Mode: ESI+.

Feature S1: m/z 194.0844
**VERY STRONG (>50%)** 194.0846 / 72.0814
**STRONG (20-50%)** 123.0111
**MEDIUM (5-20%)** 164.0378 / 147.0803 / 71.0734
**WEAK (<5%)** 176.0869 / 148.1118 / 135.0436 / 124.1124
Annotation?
Fragment formulas: 164.0378 C5H10NO3S+, 123.0111 C3H7O3S+, 72.0814 C4H10N+. Best ion formula, uncertain: C7H16NO3S+. Observed at 18.9 min. Energy setting: 35.

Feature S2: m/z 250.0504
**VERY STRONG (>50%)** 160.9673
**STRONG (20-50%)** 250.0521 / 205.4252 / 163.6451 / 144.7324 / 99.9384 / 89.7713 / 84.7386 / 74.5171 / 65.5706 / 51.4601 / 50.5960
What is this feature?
Ion formula C7H17KNO4S+; adduct and structure open. Another ion of the same compound would help confirm this. Much of the strong signal is not assigned to this ion. Observed at 19.0 min. Energy setting: 35.

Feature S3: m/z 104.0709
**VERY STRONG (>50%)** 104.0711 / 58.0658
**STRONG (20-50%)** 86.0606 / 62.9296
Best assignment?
Precursor loses H2O to 86.0606, CH2O2 to 58.0658. Main product ions: 86.0606 C4H8NO+, 58.0658 C3H8N+. Best ion formula, uncertain: C4H10NO2+. Observed at 19.0 min. Energy setting: 35.
Ranked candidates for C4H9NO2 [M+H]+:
- 0.07 2-(methylamino)prop-2-ene-1,1-diol, C=C(NC)C(O)O
- 0.03 1-amino-3-hydroxybutan-2-one, CC(O)C(=O)CN (in silico)
- 0.90 something else

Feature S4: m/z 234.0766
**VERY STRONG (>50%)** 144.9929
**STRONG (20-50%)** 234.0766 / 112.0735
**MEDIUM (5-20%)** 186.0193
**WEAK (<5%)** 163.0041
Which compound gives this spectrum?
Peaks explained: 144.9929 C3H6NaO3S+, 112.0735 C4H11NNaO+. [M+Na]+ of C7H17NO4S; best candidate, uncertain: C[N+](C)(CCO)CCCS(=O)(=O)[O-]. Observed at 19.0 min. Energy setting: 35.
Ranked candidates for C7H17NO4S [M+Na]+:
- 0.53 C[N+](C)(CCO)CCCS(=O)(=O)[O-]
- 0.47 something else

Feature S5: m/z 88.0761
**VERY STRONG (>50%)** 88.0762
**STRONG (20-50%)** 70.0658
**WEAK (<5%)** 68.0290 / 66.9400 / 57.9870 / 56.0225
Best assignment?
Precursor loses H2O to 70.0658. Fragments with one fitting formula: 70.0658 C4H8N+. Ranked ion formulas (unconfirmed): C4H10NO+ (55% of fragment height). The first would be C4H9NO as [M+H]+. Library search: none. Observed at 19.1 min. Energy setting: 35.

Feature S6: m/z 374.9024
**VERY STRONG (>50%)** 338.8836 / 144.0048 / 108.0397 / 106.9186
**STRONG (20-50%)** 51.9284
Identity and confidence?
Likely inorganic or metal-containing ion. Observed at 19.2 min. Energy setting: 35.

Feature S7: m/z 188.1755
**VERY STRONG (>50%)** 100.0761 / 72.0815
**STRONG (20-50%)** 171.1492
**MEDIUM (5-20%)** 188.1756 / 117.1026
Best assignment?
Precursor loses NH3 to 171.1492. Assigned ions: 171.1492 C9H19N2O+, 117.1026 C5H13N2O+, 100.0761 C5H10NO+, 72.0815 C4H10N+. [M+H]+ of C9H21N3O; best candidate, uncertain: N1-Acetylspermidine, CC(=O)NCCCNCCCCN. Likely class: Carboximidic acids and derivatives. Observed at 19.2 min. Energy setting: 35.
Ranked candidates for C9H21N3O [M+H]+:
- 0.52 N1-Acetylspermidine, CC(=O)NCCCNCCCCN
- 0.06 N8-Acetylspermidine, CC(=O)NCCCCNCCCN
- 0.42 something else

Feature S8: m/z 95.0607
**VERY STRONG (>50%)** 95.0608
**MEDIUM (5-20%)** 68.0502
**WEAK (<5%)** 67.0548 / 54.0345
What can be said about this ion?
Precursor loses HCN to 68.0502. C5H7N2+; most likely C5H6N2 as [M+H]+. No structure assigned. Observed at 19.2 min. Energy setting: 35.
Ranked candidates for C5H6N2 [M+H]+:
- 0.18 2-methylpyrazine, Cc1cnccn1
- 0.07 1-Vinylimidazole, C=Cn1ccnc1
- 0.75 something else

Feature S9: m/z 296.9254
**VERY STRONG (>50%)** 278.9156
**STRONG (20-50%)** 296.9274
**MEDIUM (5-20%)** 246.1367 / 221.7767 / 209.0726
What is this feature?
Likely inorganic or metal-containing ion. Observed at 19.2 min. Energy setting: 35.

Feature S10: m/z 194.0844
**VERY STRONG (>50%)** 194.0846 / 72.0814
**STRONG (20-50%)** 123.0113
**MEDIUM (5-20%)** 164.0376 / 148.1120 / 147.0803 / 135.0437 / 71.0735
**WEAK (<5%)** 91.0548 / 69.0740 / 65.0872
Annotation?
Main product ions: 164.0376 C5H10NO3S+, 123.0113 C3H7O3S+, 72.0814 C4H10N+. Best ion formula, uncertain: C7H16NO3S+. Observed at 19.3 min. Energy setting: 35.

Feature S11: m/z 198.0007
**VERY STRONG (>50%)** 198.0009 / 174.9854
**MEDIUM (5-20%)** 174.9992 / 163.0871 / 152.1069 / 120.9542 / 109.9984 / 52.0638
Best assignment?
Likely inorganic or metal-containing ion. This scan alone may not settle the call. Observed at 19.3 min. Energy setting: 35.

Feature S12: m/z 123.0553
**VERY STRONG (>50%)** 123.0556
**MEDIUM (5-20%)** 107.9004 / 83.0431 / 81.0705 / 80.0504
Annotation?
Precursor loses HNCO to 80.0504. Best ion formula, uncertain: C6H7N2O+. The spectrum may be mixed. Observed at 19.3 min. Energy setting: 35.

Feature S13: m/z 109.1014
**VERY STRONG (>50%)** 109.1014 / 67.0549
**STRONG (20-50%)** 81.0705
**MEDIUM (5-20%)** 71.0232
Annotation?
Precursor loses C2H4 to 81.0705, C3H6 to 67.0549. Ion formula C8H13+; adduct and structure open. This scan alone may not settle the call. Observed at 19.3 min. Energy setting: 35.

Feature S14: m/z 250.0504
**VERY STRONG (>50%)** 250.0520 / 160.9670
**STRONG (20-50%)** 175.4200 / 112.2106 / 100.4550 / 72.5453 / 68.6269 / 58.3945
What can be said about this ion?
Ion formula C7H17KNO4S+; adduct and structure open. Another ion of the same compound would help confirm this. Much of the strong signal is not assigned to this ion. Observed at 19.4 min. Energy setting: 35.

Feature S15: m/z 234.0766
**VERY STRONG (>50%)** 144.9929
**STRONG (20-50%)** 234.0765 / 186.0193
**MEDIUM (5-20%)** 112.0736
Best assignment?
Fragment formulas: 144.9929 C3H6NaO3S+, 112.0736 C4H11NNaO+. [M+Na]+ of C7H17NO4S; best candidate, uncertain: C[N+](C)(CCO)CCCS(=O)(=O)[O-]. Likely class: Organic sulfonic acids and derivatives. Observed at 19.4 min. Energy setting: 35.
Ranked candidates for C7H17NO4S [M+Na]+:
- 0.53 C[N+](C)(CCO)CCCS(=O)(=O)[O-]
- 0.47 something else

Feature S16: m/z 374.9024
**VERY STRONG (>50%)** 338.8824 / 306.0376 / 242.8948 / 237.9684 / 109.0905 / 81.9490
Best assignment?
Likely inorganic or metal-containing ion. Observed at 19.5 min. Energy setting: 35.

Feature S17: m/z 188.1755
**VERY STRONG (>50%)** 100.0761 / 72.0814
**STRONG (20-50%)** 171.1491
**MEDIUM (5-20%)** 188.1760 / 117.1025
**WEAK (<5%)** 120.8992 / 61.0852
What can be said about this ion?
Precursor loses NH3 to 171.1491. [M+H]+ of C9H21N3O; best candidate, uncertain: N1-Acetylspermidine, CC(=O)NCCCNCCCCN. Observed at 19.6 min. Energy setting: 35.
Ranked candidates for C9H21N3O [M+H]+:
- 0.52 N1-Acetylspermidine, CC(=O)NCCCNCCCCN
- 0.06 N8-Acetylspermidine, CC(=O)NCCCCNCCCN
- 0.42 something else

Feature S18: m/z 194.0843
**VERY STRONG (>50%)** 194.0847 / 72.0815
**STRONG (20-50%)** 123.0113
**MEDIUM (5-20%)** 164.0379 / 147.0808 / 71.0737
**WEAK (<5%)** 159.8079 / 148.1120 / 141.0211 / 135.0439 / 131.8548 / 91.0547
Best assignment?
Peaks explained: 164.0379 C5H10NO3S+, 123.0113 C3H7O3S+, 72.0815 C4H10N+. Best ion formula, uncertain: C7H16NO3S+. Observed at 19.7 min. Energy setting: 35.

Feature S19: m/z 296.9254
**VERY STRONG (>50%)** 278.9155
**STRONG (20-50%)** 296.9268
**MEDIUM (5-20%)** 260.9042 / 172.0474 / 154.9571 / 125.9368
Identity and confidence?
Likely inorganic or metal-containing ion. Observed at 19.7 min. Energy setting: 35.

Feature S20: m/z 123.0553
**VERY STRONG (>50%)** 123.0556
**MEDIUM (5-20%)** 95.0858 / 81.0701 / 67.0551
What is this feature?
Ion formula C6H7N2O+; adduct and structure open. This scan alone may not settle the call. Observed at 19.8 min. Energy setting: 35.

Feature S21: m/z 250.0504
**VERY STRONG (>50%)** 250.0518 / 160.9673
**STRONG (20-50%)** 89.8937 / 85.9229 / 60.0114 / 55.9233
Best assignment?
Likely inorganic or metal-containing ion. Observed at 19.8 min. Energy setting: 35.

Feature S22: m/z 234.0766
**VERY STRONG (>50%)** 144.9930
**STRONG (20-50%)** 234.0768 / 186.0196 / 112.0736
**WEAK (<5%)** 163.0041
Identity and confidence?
Fragments: 144.9930 C3H6NaO3S+, 112.0736 C4H11NNaO+. [M+Na]+ of C7H17NO4S; best candidate, uncertain: C[N+](C)(CCO)CCCS(=O)(=O)[O-]. Observed at 19.8 min. Energy setting: 35.
Ranked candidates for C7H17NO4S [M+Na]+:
- 0.53 C[N+](C)(CCO)CCCS(=O)(=O)[O-]
- 0.47 something else

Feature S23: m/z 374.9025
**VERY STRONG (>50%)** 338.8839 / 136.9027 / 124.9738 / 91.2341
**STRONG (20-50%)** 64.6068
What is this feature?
Likely inorganic or metal-containing ion. This scan alone may not settle the call. Observed at 19.9 min. Energy setting: 35.

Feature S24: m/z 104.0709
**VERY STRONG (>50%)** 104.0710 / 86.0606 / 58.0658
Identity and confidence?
Precursor loses H2O to 86.0606, CH2O2 to 58.0658. Main product ions: 86.0606 C4H8NO+, 58.0658 C3H8N+. Tentatively 3-aminoisobutanoic acid, CC(CN)C(=O)O or a related isomer (C4H9NO2, [M+H]+). Observed at 20.0 min. Energy setting: 35.
Ranked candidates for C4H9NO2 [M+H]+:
- 0.50 3-aminoisobutanoic acid, CC(CN)C(=O)O
- 0.50 something else

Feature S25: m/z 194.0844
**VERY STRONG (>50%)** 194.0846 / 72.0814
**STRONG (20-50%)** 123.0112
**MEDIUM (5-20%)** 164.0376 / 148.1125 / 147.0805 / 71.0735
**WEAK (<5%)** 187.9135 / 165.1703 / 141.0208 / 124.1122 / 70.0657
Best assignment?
Fragment formulas: 123.0112 C3H7O3S+, 72.0814 C4H10N+. Best ion formula, uncertain: C7H16NO3S+. Observed at 20.0 min. Energy setting: 35.

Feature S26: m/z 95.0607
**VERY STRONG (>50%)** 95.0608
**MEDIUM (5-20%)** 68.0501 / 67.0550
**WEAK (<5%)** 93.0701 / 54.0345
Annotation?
Precursor loses HCN to 68.0501. Fragments: 68.0501 C4H6N+, 54.0345 C3H4N+. C5H7N2+; most likely C5H6N2 as [M+H]+. No structure assigned. Observed at 20.0 min. Energy setting: 35.
Ranked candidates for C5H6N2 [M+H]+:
- 0.18 2-methylpyrazine, Cc1cnccn1
- 0.07 1-Vinylimidazole, C=Cn1ccnc1
- 0.75 something else

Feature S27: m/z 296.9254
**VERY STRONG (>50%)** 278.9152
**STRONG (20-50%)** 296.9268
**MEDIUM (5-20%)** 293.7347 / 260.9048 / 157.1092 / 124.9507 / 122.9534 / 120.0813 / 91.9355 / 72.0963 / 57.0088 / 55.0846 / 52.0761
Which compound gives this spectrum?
Likely inorganic or metal-containing ion. Observed at 20.0 min. Energy setting: 35.

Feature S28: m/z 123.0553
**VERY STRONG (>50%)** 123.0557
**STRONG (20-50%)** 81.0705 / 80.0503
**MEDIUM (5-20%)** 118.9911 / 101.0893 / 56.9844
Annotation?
Precursor loses HNCO to 80.0503. Best ion formula, uncertain: C6H7N2O+. The spectrum may be mixed. Observed at 20.1 min. Energy setting: 35.

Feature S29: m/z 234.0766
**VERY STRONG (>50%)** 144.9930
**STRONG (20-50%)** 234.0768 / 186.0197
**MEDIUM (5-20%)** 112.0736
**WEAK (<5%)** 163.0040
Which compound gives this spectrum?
Main product ions: 144.9930 C3H6NaO3S+, 112.0736 C4H11NNaO+. [M+Na]+ of C7H17NO4S; best candidate, uncertain: C[N+](C)(CCO)CCCS(=O)(=O)[O-]. Likely class: Organic sulfonic acids and derivatives. Observed at 20.2 min. Energy setting: 35.
Ranked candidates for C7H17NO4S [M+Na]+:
- 0.53 C[N+](C)(CCO)CCCS(=O)(=O)[O-]
- 0.47 something else

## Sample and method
Organism: Mus musculus
Mass spectrometer: Thermo Q Exactive Orbitrap
Study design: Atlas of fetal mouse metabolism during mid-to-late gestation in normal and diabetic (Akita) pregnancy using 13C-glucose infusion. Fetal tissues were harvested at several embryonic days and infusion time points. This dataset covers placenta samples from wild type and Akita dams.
Material: placenta
Method: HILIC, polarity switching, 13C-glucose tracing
Genotype: wild type
Sample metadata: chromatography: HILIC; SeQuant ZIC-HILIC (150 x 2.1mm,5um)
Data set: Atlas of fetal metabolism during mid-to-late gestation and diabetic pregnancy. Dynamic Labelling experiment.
